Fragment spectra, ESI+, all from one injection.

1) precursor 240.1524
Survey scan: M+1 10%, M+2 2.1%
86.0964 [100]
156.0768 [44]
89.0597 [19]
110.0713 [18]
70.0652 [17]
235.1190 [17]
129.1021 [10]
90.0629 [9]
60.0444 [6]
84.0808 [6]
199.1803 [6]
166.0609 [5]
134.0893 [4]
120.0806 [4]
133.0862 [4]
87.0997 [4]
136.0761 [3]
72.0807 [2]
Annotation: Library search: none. No confident formula. Small ions: 110.0713 C5H8N3+, 86.0964 C5H12N+, 84.0808 C5H10N+, 70.0652 C4H8N+. RT 187 s. Energy setting: 30.

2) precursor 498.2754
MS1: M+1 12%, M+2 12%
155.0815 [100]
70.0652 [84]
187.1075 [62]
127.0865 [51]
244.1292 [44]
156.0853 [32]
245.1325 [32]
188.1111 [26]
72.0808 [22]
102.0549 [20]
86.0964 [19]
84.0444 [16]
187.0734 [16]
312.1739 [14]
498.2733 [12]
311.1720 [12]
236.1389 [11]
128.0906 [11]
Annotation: Likely CC(NC(=O)C1CCCN1C(=O)CNC(=O)C(NC(=O)C1CCCN1C(=O)CN)C(C)C)C(=O)O or a close isomer (C22H36N6O7, [M+H]+). What was isolated is the M+1 isotope of that ion. (p = 0.71). RT 187 s. Energy setting: 30.

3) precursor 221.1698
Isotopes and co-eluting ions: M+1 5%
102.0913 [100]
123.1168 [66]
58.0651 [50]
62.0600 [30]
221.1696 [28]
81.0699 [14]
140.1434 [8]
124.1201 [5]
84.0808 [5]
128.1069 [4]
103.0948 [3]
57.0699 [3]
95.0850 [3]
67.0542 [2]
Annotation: Likely multiply charged ion. This ion alone may not settle the call. (p = 0.90). RT 187 s. Energy setting: 30.

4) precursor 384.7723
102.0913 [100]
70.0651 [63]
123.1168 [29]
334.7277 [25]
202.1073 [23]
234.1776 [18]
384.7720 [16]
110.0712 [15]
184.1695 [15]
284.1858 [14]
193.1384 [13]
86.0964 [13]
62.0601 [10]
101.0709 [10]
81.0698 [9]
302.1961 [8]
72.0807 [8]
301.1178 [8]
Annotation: Likely multiply charged ion. This ion alone may not settle the call. (p = 0.90) The spectrum may be mixed. RT 187 s. Energy setting: 30.

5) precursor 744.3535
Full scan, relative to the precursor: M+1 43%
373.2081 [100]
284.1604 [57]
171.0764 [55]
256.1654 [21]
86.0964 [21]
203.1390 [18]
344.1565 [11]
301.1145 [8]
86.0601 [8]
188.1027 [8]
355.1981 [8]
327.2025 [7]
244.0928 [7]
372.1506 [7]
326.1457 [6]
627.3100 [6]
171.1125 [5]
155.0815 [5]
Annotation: Tentative composition C30H50N9O13+. (p = 0.58). RT 188 s. Energy setting: 30.
Peak assignments: 627.3100: C26H43N8O10+; 373.2081: C16H29N4O6+; 344.1565: C13H22N5O6+; 327.2025: C15H27N4O4+; 326.1457: C13H20N5O5+; 284.1604: C13H22N3O4+; 256.1654: C12H22N3O3+; 244.0928: C9H14N3O5+; 203.1390: C9H19N2O3+; 188.1027: C7H14N3O3+; 171.1125: C8H15N2O2+; 171.0764: C7H11N2O3+; 155.0815: C7H11N2O2+; 86.0964: C5H12N+; 86.0601: C4H8NO+

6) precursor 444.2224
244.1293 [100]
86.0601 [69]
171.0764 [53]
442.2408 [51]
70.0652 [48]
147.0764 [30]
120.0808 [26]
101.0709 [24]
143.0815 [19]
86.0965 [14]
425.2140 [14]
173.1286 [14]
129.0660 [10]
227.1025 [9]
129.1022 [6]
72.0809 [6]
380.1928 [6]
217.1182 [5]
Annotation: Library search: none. No confident formula. Small ions: 173.1286 C8H17N2O2+, 171.0764 C7H11N2O3+, 147.0764 C5H11N2O3+, 143.0815 C6H11N2O2+, 129.1022 C6H13N2O+, 129.0660 C5H9N2O2+, 120.0808 C8H10N+, 101.0709 C4H9N2O+, 86.0965 C5H12N+, 86.0601 C4H8NO+, 72.0809 C4H10N+, 70.0652 C4H8N+. The spectrum may be mixed. RT 188 s. Energy setting: 30.

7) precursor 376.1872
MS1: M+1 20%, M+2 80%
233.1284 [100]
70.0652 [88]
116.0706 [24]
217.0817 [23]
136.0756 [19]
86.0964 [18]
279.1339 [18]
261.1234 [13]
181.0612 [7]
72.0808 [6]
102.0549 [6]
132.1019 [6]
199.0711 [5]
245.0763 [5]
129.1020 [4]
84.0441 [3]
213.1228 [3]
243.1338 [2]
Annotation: Tentatively Pro-Tyr-Pro, O=C(NC(Cc1ccc(O)cc1)C(=O)N1CCCC1C(=O)O)C1CCCN1 or a related isomer (C19H25N3O5, [M+H]+). (p = 0.67). RT 188 s. Energy setting: 30.
Ranked candidates for C19H25N3O5 [M+H]+: Pro-Tyr-Pro, O=C(NC(Cc1ccc(O)cc1)C(=O)N1CCCC1C(=O)O)C1CCCN1 (67%); something else (33%)
Peak assignments: 279.1339: C14H19N2O4+ (C5H7NO lost); 261.1234: C14H17N2O3+; 233.1284: C13H17N2O2+; 217.0817: C8H13N2O5+; 199.0711: C8H11N2O4+; 181.0612: C8H9N2O3+; 136.0756: C8H10NO+; 132.1019: C6H14NO2+; 116.0706: C5H10NO2+; 102.0549: C4H8NO2+; 86.0964: C5H12N+; 72.0808: C4H10N+; 70.0652: C4H8N+

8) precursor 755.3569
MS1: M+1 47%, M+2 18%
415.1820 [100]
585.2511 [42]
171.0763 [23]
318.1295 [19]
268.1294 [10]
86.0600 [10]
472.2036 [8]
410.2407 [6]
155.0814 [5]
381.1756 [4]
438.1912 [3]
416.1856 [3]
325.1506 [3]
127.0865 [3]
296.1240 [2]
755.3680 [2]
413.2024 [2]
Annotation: Tentative composition C32H51N8O13+. (p = 0.68). RT 188 s. Energy setting: 30.
Peak assignments: 585.2511: C24H37N6O11+; 318.1295: C12H20N3O7+; 268.1294: C12H18N3O4+; 171.0763: C7H11N2O3+; 155.0814: C7H11N2O2+; 86.0600: C4H8NO+

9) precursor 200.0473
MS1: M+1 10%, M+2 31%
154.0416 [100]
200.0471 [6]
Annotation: Tentatively Fenclonine, NC(Cc1ccc(Cl)cc1)C(=O)O (C9H10ClNO2, [M+H]+). (p = 0.55). RT 189 s. Energy setting: 30.
Ranked candidates for C9H10ClNO2 [M+H]+: Fenclonine, NC(Cc1ccc(Cl)cc1)C(=O)O (55%); 2-Chloro-phenylalanine, NC(Cc1ccccc1Cl)C(=O)O (14%); 3-chloro-phenylalanine, NC(Cc1cccc(Cl)c1)C(=O)O (9%); something else (22%)
Peak assignments: 200.0471: precursor; 154.0416: C8H9ClN+ (CH2O2 lost)

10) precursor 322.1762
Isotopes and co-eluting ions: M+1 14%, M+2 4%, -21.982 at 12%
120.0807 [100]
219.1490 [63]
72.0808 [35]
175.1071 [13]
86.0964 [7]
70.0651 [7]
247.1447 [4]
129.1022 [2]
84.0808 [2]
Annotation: Likely Phe-Val-Gly, CC(C)C(NC(=O)C(N)Cc1ccccc1)C(=O)NCC(=O)O or a close isomer (C16H23N3O4, [M+H]+). Class: Polypeptides. (p = 0.72). RT 189 s. Energy setting: 30.
Ranked candidates for C16H23N3O4 [M+H]+: Phe-Val-Gly, CC(C)C(NC(=O)C(N)Cc1ccccc1)C(=O)NCC(=O)O (72%); something else (28%)
Peak assignments: 247.1447: C14H19N2O2+ (C2H5NO2 lost); 219.1490: C13H19N2O+; 175.1071: C7H15N2O3+; 120.0807: C8H10N+; 86.0964: C5H12N+; 72.0808: C4H10N+; 70.0651: C4H8N+

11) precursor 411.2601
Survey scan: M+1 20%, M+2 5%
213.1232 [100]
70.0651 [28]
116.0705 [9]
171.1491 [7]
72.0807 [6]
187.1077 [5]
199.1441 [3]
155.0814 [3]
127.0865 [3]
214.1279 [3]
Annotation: Likely CC(C)C(N)C(=O)NC(C(=O)N1CCCC1C(=O)N1CCCC1C(=O)O)C(C)C or a close isomer (C20H34N4O5, [M+H]+). (p = 0.75). RT 189 s. Energy setting: 30.
Ranked candidates for C20H34N4O5 [M+H]+: CC(C)C(N)C(=O)NC(C(=O)N1CCCC1C(=O)N1CCCC1C(=O)O)C(C)C (75%); something else (25%)
Peak assignments: 213.1232: C10H17N2O3+; 187.1077: C8H15N2O3+; 171.1491: C9H19N2O+; 116.0705: C5H10NO2+; 72.0807: C4H10N+; 70.0651: C4H8N+

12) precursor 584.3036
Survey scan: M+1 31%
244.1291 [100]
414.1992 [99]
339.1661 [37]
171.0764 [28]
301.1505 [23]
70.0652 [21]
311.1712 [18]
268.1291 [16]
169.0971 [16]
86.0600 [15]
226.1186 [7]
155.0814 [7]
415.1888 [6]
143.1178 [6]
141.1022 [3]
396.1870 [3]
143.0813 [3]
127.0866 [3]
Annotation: Tentative composition C25H42N7O9+. (p = 0.64). RT 190 s. Energy setting: 30.
Peak assignments: 339.1661: C15H23N4O5+; 311.1712: C14H23N4O4+; 301.1505: C12H21N4O5+; 268.1291: C12H18N3O4+; 244.1291: C10H18N3O4+; 226.1186: C10H16N3O3+; 171.0764: C7H11N2O3+; 169.0971: C8H13N2O2+; 155.0814: C7H11N2O2+; 143.1178: C7H15N2O+; 86.0600: C4H8NO+; 70.0652: C4H8N+

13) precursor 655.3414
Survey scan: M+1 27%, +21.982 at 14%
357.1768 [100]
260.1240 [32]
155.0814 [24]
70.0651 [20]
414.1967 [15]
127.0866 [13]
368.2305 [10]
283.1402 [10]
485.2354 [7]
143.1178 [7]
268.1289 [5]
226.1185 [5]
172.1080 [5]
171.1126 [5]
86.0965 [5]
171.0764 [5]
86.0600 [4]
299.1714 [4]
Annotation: Tentative composition C28H47N8O10+. (p = 0.58). RT 190 s. Energy setting: 30.
Peak assignments: 485.2354: C20H33N6O8+; 368.2305: C19H32N2O5+•; 357.1768: C15H25N4O6+; 283.1402: C12H19N4O4+; 268.1289: C12H18N3O4+; 260.1240: C10H18N3O5+; 226.1185: C10H16N3O3+; 172.1080: C7H14N3O2+; 171.1126: C8H15N2O2+; 171.0764: C7H11N2O3+; 155.0814: C7H11N2O2+; 143.1178: C7H15N2O+; 127.0866: C6H11N2O+; 86.0965: C5H12N+; 86.0600: C4H8NO+; 70.0651: C4H8N+

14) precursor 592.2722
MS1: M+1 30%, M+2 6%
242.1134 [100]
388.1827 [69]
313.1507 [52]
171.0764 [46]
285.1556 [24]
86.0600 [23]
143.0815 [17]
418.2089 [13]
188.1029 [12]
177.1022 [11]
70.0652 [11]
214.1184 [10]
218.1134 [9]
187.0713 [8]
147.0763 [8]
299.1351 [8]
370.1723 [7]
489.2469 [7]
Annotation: C26H38N7O9+; most likely C26H37N7O9 as [M+H]+. No structure assigned. (p = 0.81). RT 191 s. Energy setting: 30.
Ranked candidates for C26H37N7O9 [M+H]+: CC(NC(=O)CNC(=O)C1CC(O)CN1C(=O)C(Cc1ccccc1)NC(=O)CN)C(=O)NC(C)C(=O)NCC(=O)O (in silico) (15%); something else (85%)
Peak assignments: 418.2089: C20H28N5O5+; 388.1827: C15H26N5O7+; 370.1723: C15H24N5O6+; 313.1507: C13H21N4O5+; 299.1351: C12H19N4O5+; 285.1556: C12H21N4O4+; 242.1134: C10H16N3O4+; 218.1134: C8H16N3O4+; 214.1184: C9H16N3O3+; 188.1029: C7H14N3O3+; 187.0713: C7H11N2O4+; 177.1022: C10H13N2O+; 171.0764: C7H11N2O3+; 147.0763: C5H11N2O3+; 143.0815: C6H11N2O2+; 86.0600: C4H8NO+; 70.0652: C4H8N+

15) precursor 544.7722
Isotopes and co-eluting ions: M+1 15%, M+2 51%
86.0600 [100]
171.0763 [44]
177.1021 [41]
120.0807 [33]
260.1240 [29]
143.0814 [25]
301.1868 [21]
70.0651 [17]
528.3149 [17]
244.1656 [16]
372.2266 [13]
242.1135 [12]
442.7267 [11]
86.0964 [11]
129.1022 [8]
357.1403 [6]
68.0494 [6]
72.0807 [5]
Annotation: Likely multiply charged ion. This ion alone may not settle the call. (p = 0.90). RT 191 s. Energy setting: 30.

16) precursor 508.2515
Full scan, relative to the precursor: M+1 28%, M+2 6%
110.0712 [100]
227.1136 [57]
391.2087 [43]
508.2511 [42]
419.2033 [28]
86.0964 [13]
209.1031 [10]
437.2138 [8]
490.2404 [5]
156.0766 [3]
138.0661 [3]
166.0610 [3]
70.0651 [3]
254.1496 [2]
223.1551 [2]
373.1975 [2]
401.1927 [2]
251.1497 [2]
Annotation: C22H34N7O7+; most likely C22H33N7O7 as [M+H]+. No structure assigned. (p = 0.88). RT 192 s. Energy setting: 30.
Ranked candidates for C22H33N7O7 [M+H]+: CC(C)CC(NC(=O)CNC(=O)C1CCC(=O)N1)C(=O)NC(Cc1cnc[nH]1)C(=O)NC(C)C(=O)O (in silico) (12%); CCC(C)C(NC(=O)CNC(=O)C1CCC(=O)N1)C(=O)NC(Cc1cnc[nH]1)C(=O)NC(C)C(=O)O (in silico) (7%); something else (81%)
Peak assignments: 508.2511: precursor; 490.2404: C22H32N7O6+ (H2O lost); 437.2138: C19H29N6O6+ (C3H5NO lost); 419.2033: C19H27N6O5+ (C3H7NO2 lost); 391.2087: C18H27N6O4+; 227.1136: C9H15N4O3+; 209.1031: C9H13N4O2+; 110.0712: C5H8N3+; 86.0964: C5H12N+

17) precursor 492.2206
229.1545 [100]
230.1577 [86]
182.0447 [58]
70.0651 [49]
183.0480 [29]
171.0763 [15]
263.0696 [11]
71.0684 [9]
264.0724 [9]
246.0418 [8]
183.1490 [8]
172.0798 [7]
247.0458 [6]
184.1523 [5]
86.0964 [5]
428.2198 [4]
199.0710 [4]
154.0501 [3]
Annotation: Tentative composition C20H35N4O8S+. What was isolated is the M+1 isotope of that ion. (p = 0.55). RT 192 s. Energy setting: 30.

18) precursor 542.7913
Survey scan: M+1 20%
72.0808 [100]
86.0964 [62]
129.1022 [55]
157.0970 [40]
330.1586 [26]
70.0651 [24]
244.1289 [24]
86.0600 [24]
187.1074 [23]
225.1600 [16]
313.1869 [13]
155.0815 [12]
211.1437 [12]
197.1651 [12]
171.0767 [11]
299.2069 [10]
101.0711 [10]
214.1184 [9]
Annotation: Likely multiply charged ion. This ion alone may not settle the call. (p = 0.90). RT 192 s. Energy setting: 30.

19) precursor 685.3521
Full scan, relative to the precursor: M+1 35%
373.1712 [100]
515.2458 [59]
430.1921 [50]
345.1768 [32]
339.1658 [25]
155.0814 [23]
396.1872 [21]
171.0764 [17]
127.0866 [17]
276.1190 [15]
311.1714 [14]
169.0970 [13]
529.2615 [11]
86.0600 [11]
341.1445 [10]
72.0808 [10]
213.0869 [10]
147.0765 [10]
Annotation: Tentative composition C29H49N8O11+. This ion alone may not settle the call. (p = 0.77). RT 192 s. Energy setting: 30.
Peak assignments: 529.2615: C22H37N6O9+; 515.2458: C21H35N6O9+; 430.1921: C17H28N5O8+; 345.1768: C14H25N4O6+; 339.1658: C15H23N4O5+; 311.1714: C14H23N4O4+; 276.1190: C10H18N3O6+; 213.0869: C9H13N2O4+; 171.0764: C7H11N2O3+; 169.0970: C8H13N2O2+; 155.0814: C7H11N2O2+; 147.0765: C5H11N2O3+; 127.0866: C6H11N2O+; 86.0600: C4H8NO+; 72.0808: C4H10N+

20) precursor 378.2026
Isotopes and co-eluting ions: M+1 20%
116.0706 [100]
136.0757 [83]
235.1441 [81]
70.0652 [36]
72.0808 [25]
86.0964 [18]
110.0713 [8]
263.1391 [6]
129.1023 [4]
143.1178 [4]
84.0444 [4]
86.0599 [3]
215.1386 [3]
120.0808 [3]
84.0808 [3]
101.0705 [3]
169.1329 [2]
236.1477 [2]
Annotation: Tentatively Tyr-Val-Pro, CC(C)C(NC(=O)C(N)Cc1ccc(O)cc1)C(=O)N1CCCC1C(=O)O or a related isomer (C19H27N3O5, [M+H]+). (p = 0.52). RT 192 s. Energy setting: 30.
Ranked candidates for C19H27N3O5 [M+H]+: Val-Tyr-Pro, CC(C)C(N)C(=O)NC(Cc1ccc(O)cc1)C(=O)N1CCCC1C(=O)O (27%); Tyr-Val-Pro, CC(C)C(NC(=O)C(N)Cc1ccc(O)cc1)C(=O)N1CCCC1C(=O)O (20%); something else (53%)
Peak assignments: 263.1391: C14H19N2O3+; 235.1441: C13H19N2O2+; 143.1178: C7H15N2O+; 136.0757: C8H10NO+; 129.1023: C6H13N2O+; 116.0706: C5H10NO2+; 110.0713: C5H8N3+; 86.0964: C5H12N+; 72.0808: C4H10N+; 70.0652: C4H8N+

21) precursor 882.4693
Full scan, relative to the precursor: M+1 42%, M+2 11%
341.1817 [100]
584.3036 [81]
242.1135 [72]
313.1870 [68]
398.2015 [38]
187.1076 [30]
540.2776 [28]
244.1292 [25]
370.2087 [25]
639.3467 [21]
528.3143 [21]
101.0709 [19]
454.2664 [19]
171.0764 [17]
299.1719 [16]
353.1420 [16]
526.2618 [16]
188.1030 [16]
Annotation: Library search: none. No confident formula. Small ions: 171.0764 C7H11N2O3+, 101.0709 C4H9N2O+. RT 193 s. Energy setting: 30.

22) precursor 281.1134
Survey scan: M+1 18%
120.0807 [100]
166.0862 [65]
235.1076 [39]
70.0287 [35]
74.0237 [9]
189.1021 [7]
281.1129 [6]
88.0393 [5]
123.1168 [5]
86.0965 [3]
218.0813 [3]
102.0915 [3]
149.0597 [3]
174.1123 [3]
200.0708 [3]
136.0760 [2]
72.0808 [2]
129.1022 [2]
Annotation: Tentatively beta-aspartyl-phenylalanine, NC(CC(=O)NC(Cc1ccccc1)C(=O)O)C(=O)O (C13H16N2O5, [M+H]+). (p = 0.61). RT 193 s. Energy setting: 30.
Ranked candidates for C13H16N2O5 [M+H]+: beta-aspartyl-phenylalanine, NC(CC(=O)NC(Cc1ccccc1)C(=O)O)C(=O)O (61%); Asp-Phe, NC(CC(=O)O)C(=O)NC(Cc1ccccc1)C(=O)O (5%); something else (34%)
Peak assignments: 281.1129: precursor; 235.1076: C12H15N2O3+ (CH2O2 lost); 189.1021: C11H13N2O+ (C2H4O4 lost); 166.0862: C9H12NO2+; 123.1168: C9H15+; 120.0807: C8H10N+; 88.0393: C3H6NO2+; 74.0237: C2H4NO2+; 70.0287: C3H4NO+

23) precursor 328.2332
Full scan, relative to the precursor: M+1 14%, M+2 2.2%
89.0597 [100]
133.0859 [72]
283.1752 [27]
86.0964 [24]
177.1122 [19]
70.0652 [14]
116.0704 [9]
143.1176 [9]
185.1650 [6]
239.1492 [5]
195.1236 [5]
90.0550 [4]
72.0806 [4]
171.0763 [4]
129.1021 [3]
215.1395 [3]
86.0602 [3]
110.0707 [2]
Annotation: Tentative composition C14H34NO7+. This scan alone may not settle the call. (p = 0.88). RT 195 s. Energy setting: 30.
Peak assignments: 283.1752: C12H27O7+ (C2H7N lost); 239.1492: C10H23O6+ (C4H11NO lost); 195.1236: C8H19O5+; 177.1122: C8H17O4+; 133.0859: C6H13O3+; 89.0597: C4H9O2+

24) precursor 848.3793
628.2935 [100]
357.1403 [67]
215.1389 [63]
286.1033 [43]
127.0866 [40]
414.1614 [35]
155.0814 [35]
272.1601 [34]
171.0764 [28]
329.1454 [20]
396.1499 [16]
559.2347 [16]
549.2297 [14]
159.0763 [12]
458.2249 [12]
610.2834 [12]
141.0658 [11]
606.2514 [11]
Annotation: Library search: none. No confident formula. Small ions: 171.0764 C7H11N2O3+, 159.0763 C6H11N2O3+, 155.0814 C7H11N2O2+, 141.0658 C6H9N2O2+, 127.0866 C6H11N2O+. The spectrum may be mixed. RT 195 s. Energy setting: 30.

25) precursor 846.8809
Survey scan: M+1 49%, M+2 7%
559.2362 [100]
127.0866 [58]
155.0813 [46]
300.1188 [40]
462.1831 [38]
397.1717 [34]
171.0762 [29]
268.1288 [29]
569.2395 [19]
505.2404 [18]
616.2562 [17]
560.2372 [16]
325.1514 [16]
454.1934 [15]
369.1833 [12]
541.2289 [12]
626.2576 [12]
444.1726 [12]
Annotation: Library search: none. No confident formula. Small ions: 171.0762 C7H11N2O3+, 155.0813 C7H11N2O2+, 127.0866 C6H11N2O+. RT 195 s. Energy setting: 30.

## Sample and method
Sample origin: Lacticaseibacillus casei
Mass spectrometer: Thermo Orbitrap Exploris 120
Sample metadata: treatment: hydrogen peroxide oxidative stress; time: 2 hours; medium: MRS; method: positive ion mode, reversed phase; material: bacterial cells; genotype: evolved strain; dose: 1.5 mM
Data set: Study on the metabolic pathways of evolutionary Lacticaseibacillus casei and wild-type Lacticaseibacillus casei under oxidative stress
